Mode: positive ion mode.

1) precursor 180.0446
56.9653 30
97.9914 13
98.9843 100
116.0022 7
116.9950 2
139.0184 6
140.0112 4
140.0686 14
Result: Probably not a sample metabolite as such: calcium adduct ion, CaC6H10N3O+. (p = 0.73). tR 265 s.

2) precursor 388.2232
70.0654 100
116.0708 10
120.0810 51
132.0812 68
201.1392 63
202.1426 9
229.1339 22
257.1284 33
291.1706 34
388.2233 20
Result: Best ion formula, uncertain: C21H30N3O4+. Class: Carboxylic acids and derivatives. (p = 0.77). tR 279 s.

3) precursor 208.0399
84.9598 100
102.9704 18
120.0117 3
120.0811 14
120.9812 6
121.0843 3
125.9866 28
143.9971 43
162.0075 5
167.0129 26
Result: Probably not a sample metabolite as such: calcium adduct ion, CaC7H10N3O2+. This scan alone may not settle the call. (p = 0.79). tR 251 s.

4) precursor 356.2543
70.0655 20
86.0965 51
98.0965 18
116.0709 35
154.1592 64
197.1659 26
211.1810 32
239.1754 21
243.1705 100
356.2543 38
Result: Ion C18H34N3O4+, likely [M+H]+ of C18H33N3O4; structure open. Class: Carboxylic acids and derivatives. (p = 0.78). tR 275 s.

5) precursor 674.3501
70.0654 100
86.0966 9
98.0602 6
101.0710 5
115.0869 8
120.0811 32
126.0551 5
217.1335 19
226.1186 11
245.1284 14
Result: [M+H]+ of C32H47N7O9; a weak lead is CC(C)C(NC(=O)C(CO)NC(=O)C(CCC(N)=O)NC(=O)C1CCCN1C(=O)C1CCCN1C(=O)C(N)Cc1ccccc1)C(=O)O or something close to it. Class: Polypeptides. (p = 0.70). tR 246 s.
Possible structures for C32H47N7O9 [M+H]+ (probability): CC(C)C(NC(=O)C(CO)NC(=O)C(CCC(N)=O)NC(=O)C1CCCN1C(=O)C1CCCN1C(=O)C(N)Cc1ccccc1)C(=O)O 0.70; other 0.30

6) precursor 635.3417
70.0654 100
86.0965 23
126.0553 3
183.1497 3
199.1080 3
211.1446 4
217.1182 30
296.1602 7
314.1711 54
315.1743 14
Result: Best ion formula, uncertain: C30H47N6O9+. (p = 0.89). tR 257 s.

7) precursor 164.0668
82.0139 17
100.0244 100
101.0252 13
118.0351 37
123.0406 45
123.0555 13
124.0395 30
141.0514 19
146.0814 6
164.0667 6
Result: Probably not a sample metabolite as such: magnesium adduct ion, MgC6H10N3O+. (p = 0.56). tR 259 s.

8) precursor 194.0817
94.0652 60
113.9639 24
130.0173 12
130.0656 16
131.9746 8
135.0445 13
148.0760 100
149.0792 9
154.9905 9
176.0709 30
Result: Losses from the precursor: H2O to 176.0709, CH2O2 to 148.0760, CH2O2 + H2O to 130.0656. [M+H]+ of C10H11NO3; best candidate, uncertain: 4-Anilino-4-oxobutanoic acid, O=C(O)CCC(=O)Nc1ccccc1. (p = 0.53). tR 280 s.
Possible structures for C10H11NO3 [M+H]+ (probability): 4-Anilino-4-oxobutanoic acid, O=C(O)CCC(=O)Nc1ccccc1 0.53; other 0.47

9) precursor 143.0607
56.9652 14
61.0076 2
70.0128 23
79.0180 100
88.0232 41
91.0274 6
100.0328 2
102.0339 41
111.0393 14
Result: Fragments with one fitting formula: 102.0339 C7H4N+. tR 264 s.

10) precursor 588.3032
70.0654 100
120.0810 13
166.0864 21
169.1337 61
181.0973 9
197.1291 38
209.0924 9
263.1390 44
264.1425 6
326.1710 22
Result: [M+H]+ of C29H41N5O8; a weak lead is CC(C)C(NC(=O)C1CCCN1)C(=O)NC(CCC(=O)O)C(=O)N1CCCC1C(=O)NC(Cc1ccccc1)C(=O)O or something close to it. (p = 0.52). tR 245 s.
Possible structures for C29H41N5O8 [M+H]+ (probability): CC(C)C(NC(=O)C1CCCN1)C(=O)NC(CCC(=O)O)C(=O)N1CCCC1C(=O)NC(Cc1ccccc1)C(=O)O 0.39; CC(C)C(N)C(=O)N1CCCC1C(=O)NC(CCC(=O)O)C(=O)N1CCCC1C(=O)NC(Cc1ccccc1)C(=O)O (in silico) 0.06; other 0.55

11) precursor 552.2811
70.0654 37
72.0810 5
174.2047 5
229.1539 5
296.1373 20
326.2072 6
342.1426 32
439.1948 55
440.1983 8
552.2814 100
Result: Ion C27H39N5NaO6+, likely [M+Na]+ of C27H39N5O6; structure open. This scan alone may not settle the call. (p = 0.85). tR 281 s.
Possible structures for C27H39N5O6 [M+Na]+ (probability): CC(C)CC(NC(=O)C1CCCN1C(=O)C(Cc1ccccc1)NC(=O)C1CCCN1C(=O)CN)C(=O)O 0.05; CCC(C)C(NC(=O)C1CCCN1C(=O)C(Cc1ccccc1)NC(=O)C1CCCN1C(=O)CN)C(=O)O 0.04; CCC(C)C(NC(=O)C1CCCN1C(=O)C(Cc1ccccc1)NC(=O)CNC(=O)C1CCCN1)C(=O)O (in silico) 0.04; other 0.87

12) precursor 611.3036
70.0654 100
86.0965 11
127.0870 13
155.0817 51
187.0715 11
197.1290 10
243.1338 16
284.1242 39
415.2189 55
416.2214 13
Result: Fragments with one fitting formula: 127.0870 C6H11N2O+, 86.0965 C5H12N+, 70.0654 C4H8N+. tR 267 s.

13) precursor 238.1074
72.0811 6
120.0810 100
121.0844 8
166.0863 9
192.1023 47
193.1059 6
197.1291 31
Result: Losses from the precursor: CH2O2 to 192.1023. [M+H]+ of C12H15NO4; best candidate, uncertain: N-lactoyl-phenylalanine, CC(O)C(=O)NC(Cc1ccccc1)C(=O)O. Class: Carboxylic acids and derivatives. (p = 0.59). tR 256 s.
Possible structures for C12H15NO4 [M+H]+ (probability): N-lactoyl-phenylalanine, CC(O)C(=O)NC(Cc1ccccc1)C(=O)O 0.59; 3-hydroxypropionyl phenylalanine, O=C(CCO)NC(Cc1ccccc1)C(=O)O 0.07; other 0.34

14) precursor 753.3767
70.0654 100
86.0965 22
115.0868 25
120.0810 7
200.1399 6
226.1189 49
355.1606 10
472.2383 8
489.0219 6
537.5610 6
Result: Ion C33H53N8O12+, likely [M+H]+ of C33H52N8O12; structure open. (p = 0.75). tR 252 s.
Possible structures for C33H52N8O12 [M+H]+ (probability): CC(C)CC(NC(=O)CNC(=O)C1CCC(=O)N1)C(=O)N1CCCC1C(=O)NC(CCC(N)=O)C(=O)NC(CCC(=O)O)C(=O)NC(C(=O)O)C(C)C (in silico) 0.06; CCC(C)C(NC(=O)CNC(=O)C1CCC(=O)N1)C(=O)N1CCCC1C(=O)NC(CCC(N)=O)C(=O)NC(CCC(=O)O)C(=O)NC(C(=O)O)C(C)C (in silico) 0.04; other 0.90

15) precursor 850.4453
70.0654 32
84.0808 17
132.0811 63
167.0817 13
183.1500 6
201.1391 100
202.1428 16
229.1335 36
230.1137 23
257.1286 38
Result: Best ion formula, uncertain: C42H60N9O10+. (p = 0.51). tR 271 s.

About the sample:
Organism or sample type: Staphylococcus aureus
Acquired on: Q Exactive
Preparation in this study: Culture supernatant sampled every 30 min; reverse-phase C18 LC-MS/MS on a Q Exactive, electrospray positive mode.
Time: 210 min
Material: culture supernatant
Medium: RPMI + 10% LB
Strain: USA300
Method: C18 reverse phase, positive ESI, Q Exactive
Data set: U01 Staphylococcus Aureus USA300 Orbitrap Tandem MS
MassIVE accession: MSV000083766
